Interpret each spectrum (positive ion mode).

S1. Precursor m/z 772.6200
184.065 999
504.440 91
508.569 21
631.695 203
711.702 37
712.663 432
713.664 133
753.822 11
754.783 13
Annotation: Best ion formula, uncertain: C44H87NO7P+. This scan alone may not settle the call. Estimated probability 0.84. Elutes at 22.7 min.

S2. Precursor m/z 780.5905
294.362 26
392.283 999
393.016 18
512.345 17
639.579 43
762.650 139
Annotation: The ion is C45H83NO7P+. This scan alone may not settle the call. Elutes at 22.7 min.

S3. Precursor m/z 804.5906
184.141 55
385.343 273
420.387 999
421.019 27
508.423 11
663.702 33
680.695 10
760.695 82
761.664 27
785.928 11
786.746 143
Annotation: The ion is C47H83NO7P+. This scan alone may not settle the call. Elutes at 22.7 min.

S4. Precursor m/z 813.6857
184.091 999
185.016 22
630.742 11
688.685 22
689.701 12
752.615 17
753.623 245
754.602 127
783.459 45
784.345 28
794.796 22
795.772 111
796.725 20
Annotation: Best ion formula, uncertain: C47H94N2O6P+. This scan alone may not settle the call. Much of the strong signal is not assigned to this ion. Elutes at 22.8 min.

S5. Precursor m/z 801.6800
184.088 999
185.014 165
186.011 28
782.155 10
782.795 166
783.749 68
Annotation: A weak lead: SM 41:2;O2, C46H91N2O6P, [M+H]+. What was isolated is the M+2 isotope of that ion. Estimated probability 0.53. Elutes at 22.8 min.

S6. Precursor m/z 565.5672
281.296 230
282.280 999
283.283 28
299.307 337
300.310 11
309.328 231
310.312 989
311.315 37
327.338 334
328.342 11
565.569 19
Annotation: [M+H]+ of C36H72N2O2; probably N-[2-(hexadecanoylamino)ethyl]octadecanamide, CCCCCCCCCCCCCCCCCC(=O)NCCNC(=O)CCCCCCCCCCCCCCC or a near isomer. Class: Fatty Acyls. Estimated probability 0.73. Elutes at 22.8 min.
Peaks:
- m/z 565.569 C36H73N2O2+ precursor
- m/z 327.338 C20H43N2O+
- m/z 310.312 C20H40NO+
- m/z 309.328 C20H41N2+
- m/z 299.307 C18H39N2O+
- m/z 282.280 C18H36NO+
- m/z 281.296 C18H37N2+
Ranked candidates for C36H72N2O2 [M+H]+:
- N-[2-(hexadecanoylamino)ethyl]octadecanamide, CCCCCCCCCCCCCCCCCC(=O)NCCNC(=O)CCCCCCCCCCCCCCC 73%
- other 27%

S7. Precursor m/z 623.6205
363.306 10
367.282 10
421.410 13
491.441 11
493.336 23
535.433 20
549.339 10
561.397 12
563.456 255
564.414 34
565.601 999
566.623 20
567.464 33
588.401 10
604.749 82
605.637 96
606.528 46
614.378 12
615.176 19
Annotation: Reads as inorganic or metal-containing ion. This scan alone may not settle the call. Estimated probability 0.78. Elutes at 22.8 min.

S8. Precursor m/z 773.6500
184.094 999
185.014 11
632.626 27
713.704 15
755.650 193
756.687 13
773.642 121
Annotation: Best ion formula, uncertain: C44H90N2O6P+. This scan alone may not settle the call. Elutes at 22.9 min.

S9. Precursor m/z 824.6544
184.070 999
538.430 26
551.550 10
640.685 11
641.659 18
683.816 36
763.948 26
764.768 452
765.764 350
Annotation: Best ion formula, uncertain: C48H91NO7P+. Elutes at 23.0 min.

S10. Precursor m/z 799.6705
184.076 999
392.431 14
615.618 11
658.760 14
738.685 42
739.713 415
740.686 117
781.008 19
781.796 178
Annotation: Likely formula C46H91N2O6P ([M+H]+, ion C46H92N2O6P+). Estimated probability 0.81. Elutes at 23.0 min.
Peaks:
- m/z 184.076 C12H10NO+

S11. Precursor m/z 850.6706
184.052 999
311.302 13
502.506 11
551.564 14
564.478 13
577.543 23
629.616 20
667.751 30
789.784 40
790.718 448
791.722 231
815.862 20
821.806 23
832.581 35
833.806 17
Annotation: Best ion formula, uncertain: C50H93NO7P+. This scan alone may not settle the call. Estimated probability 0.71. Elutes at 23.0 min.

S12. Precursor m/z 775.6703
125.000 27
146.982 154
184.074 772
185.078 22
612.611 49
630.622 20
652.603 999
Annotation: Best ion formula, uncertain: C44H92N2O6P+. Elutes at 23.1 min.

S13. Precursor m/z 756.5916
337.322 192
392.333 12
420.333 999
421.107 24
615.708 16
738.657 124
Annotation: Best ion formula, uncertain: C43H83NO7P+. This scan alone may not settle the call. Elutes at 23.3 min.

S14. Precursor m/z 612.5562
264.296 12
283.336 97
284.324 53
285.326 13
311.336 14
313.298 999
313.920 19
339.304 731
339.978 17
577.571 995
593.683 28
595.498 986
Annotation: Best ion formula, uncertain: C37H74NO5+. Much of the strong signal is not assigned to this ion. Elutes at 23.3 min.

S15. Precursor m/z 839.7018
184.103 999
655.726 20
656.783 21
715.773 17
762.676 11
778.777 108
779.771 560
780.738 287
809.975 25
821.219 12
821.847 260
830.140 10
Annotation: Best ion formula, uncertain: C49H96N2O6P+. This scan alone may not settle the call. Elutes at 23.3 min.

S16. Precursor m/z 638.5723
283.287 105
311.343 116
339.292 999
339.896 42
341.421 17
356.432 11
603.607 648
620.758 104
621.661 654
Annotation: Best ion formula, uncertain: C39H76NO5+. Much of the strong signal is not assigned to this ion. Elutes at 23.3 min.

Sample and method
Source: Homo sapiens
Acquired on: LTQ Velos ETD
This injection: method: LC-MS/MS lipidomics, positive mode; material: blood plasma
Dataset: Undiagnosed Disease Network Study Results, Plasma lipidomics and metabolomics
